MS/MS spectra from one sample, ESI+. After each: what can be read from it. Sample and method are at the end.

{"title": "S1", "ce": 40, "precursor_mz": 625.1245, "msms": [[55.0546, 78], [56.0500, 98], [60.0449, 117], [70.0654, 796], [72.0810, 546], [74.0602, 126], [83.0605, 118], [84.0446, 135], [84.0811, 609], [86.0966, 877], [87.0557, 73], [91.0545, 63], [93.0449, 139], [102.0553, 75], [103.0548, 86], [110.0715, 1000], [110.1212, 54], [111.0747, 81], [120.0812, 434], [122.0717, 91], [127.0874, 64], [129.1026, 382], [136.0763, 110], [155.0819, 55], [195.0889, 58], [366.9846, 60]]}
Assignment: By mass alone: 155.0819 C7H11N2O2+, 136.0763 C8H10NO+, 129.1026 C6H13N2O+, 127.0874 C6H11N2O+, 122.0717 C6H8N3+, 120.0812 C8H10N+, 110.0715 C5H8N3+, 103.0548 C8H7+, 102.0553 C4H8NO2+, 93.0449 C5H5N2+, 91.0545 C7H7+, 87.0557 C3H7N2O+, 86.0966 C5H12N+, 84.0811 C5H10N+, 84.0446 C4H6NO+, 83.0605 C4H7N2+, 74.0602 C3H8NO+, 72.0810 C4H10N+, 70.0654 C4H8N+, 60.0449 C2H6NO+, 56.0500 C3H6N+, 55.0546 C4H7+. No confident formula. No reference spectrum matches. Observed at 11.3 min.

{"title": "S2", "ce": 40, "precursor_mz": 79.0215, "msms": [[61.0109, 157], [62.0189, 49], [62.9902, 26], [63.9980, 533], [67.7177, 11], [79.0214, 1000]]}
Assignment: Likely Dimethyl sulfoxide, C[S+](C)[O-] or a close isomer (C2H6OS, [M+H]+). Observed at 11.3 min.
Ranked candidates for C2H6OS [M+H]+: Dimethyl sulfoxide, C[S+](C)[O-] (45%); none of these (55%)
Annotated peaks: m/z 61.0109 C2H5S+ (H2O lost); m/z 62.9902 CH3OS+ (CH4 lost); m/z 79.0214 C2H7OS+ precursor

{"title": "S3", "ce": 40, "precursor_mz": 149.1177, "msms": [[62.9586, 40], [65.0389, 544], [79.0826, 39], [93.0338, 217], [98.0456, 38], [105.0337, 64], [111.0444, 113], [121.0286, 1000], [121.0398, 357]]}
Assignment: Best ion formula, uncertain: C7H17O3+. The spectrum may be mixed. Observed at 11.3 min.

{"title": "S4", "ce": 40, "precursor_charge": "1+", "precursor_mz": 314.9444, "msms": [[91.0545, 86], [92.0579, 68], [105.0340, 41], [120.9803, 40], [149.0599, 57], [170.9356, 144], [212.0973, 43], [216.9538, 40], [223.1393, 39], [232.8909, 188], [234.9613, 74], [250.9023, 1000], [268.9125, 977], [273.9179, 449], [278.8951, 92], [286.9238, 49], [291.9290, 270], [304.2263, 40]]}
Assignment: Reads as inorganic or metal-containing ion. Observed at 11.3 min.

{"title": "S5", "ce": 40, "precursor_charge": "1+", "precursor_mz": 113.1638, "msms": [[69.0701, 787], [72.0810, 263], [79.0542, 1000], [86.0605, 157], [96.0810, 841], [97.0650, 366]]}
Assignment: No confident formula. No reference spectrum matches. Observed at 11.2 min.

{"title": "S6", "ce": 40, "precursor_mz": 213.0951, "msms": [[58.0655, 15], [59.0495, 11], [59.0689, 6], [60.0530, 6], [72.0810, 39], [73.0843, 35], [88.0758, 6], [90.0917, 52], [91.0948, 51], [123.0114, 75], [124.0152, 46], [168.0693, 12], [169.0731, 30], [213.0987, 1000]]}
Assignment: By mass alone: 90.0917 C4H12NO+, 88.0758 C4H10NO+, 59.0495 C3H7O+, 58.0655 C3H8N+. No confident formula. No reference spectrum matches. The spectrum may be mixed. Observed at 11.3 min.

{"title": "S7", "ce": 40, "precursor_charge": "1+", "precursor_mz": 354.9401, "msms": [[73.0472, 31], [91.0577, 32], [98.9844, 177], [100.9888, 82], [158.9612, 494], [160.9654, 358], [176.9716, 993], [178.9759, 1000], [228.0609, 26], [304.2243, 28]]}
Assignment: Reads as inorganic or metal-containing ion. Observed at 11.3 min.

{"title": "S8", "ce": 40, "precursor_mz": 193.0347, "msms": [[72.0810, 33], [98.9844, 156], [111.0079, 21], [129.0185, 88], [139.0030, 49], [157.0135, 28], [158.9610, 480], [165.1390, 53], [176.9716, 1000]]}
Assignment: Composition C6H9O7+; not identified further. Much of the strong signal is not assigned to this ion. Observed at 11.2 min.

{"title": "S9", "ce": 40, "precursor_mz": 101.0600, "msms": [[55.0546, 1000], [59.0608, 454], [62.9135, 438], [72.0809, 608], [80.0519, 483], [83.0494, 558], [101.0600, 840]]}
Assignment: Tentatively 5-valerolactone, O=C1CCCCO1 (C5H8O2, [M+H]+). Observed at 11.3 min.

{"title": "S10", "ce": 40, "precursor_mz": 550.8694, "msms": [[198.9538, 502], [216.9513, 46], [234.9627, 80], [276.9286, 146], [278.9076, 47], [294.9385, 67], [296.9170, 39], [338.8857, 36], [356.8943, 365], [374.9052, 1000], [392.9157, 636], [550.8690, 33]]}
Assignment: Reads as inorganic or metal-containing ion. The spectrum may be mixed. Observed at 11.3 min.

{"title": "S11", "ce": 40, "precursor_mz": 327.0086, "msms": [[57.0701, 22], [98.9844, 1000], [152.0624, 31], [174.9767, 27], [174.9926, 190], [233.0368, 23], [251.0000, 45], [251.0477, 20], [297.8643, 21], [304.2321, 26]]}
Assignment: Best ion formula, uncertain: C9H19Cl3O4P+. Likely class: Organic phosphoric acids and derivatives. Observed at 11.3 min.
Ranked candidates for C9H18Cl3O4P [M+H]+: Tris(1-chloro-2-propyl)phosphate, CC(CCl)OP(=O)(OC(C)CCl)OC(C)CCl (30%); Tris(2-chloropropyl) phosphate, CC(Cl)COP(=O)(OCC(C)Cl)OCC(C)Cl (4%); none of these (66%)

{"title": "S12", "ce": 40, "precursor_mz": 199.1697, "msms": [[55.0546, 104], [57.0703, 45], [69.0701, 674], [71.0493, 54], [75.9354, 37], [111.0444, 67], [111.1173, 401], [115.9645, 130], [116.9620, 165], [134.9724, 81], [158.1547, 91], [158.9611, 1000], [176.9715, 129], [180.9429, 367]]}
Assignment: Composition C12H23O2+; not identified further. Possibly formed in the source. The spectrum may be mixed. Observed at 11.3 min.

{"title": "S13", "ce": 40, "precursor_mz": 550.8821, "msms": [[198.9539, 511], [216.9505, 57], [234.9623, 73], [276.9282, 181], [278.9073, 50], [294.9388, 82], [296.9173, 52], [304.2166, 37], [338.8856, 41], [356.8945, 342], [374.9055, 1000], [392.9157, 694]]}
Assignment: Reads as inorganic or metal-containing ion. Observed at 11.3 min.

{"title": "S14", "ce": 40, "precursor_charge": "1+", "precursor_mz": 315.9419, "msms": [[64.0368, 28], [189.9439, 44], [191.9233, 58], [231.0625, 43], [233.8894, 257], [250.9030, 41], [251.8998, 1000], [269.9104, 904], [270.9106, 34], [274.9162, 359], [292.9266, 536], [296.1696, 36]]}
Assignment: Reads as inorganic or metal-containing ion. Observed at 11.3 min.

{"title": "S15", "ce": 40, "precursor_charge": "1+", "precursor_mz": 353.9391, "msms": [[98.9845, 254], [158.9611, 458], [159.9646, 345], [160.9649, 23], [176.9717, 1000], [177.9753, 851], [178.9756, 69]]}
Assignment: Reads as inorganic or metal-containing ion. Observed at 11.3 min.

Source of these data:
MS platform: Thermo Q Exactive HF-X Orbitrap
Study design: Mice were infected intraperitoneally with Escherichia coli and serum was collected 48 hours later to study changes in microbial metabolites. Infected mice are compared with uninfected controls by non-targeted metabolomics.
Run details: method: positive ion data-dependent MS/MS; run type: pooled QC; material: Blood (serum); chromatography: HILIC; SeQuant ZIC- pHILIC (150 x 2.1mm,5um)
Dataset: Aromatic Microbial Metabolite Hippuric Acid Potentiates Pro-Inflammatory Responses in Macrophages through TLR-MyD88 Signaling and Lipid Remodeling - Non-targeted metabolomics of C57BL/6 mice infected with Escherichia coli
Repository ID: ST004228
